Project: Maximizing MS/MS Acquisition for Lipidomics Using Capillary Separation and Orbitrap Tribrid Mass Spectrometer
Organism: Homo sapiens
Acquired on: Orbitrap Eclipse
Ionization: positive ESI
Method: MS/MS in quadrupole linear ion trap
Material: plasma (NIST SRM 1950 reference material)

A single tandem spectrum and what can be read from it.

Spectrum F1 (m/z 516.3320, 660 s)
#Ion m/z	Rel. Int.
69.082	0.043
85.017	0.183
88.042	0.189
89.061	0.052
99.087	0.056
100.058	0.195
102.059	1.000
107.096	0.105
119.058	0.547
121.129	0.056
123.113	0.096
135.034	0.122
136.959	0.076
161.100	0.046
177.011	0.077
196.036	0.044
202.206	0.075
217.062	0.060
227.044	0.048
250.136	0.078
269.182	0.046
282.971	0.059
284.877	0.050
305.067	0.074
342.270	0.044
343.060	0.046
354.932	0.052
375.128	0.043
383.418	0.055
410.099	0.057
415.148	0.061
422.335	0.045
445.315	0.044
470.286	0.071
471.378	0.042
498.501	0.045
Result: Tentative composition C30H46NO6+. Much of the strong signal is not assigned to this ion.
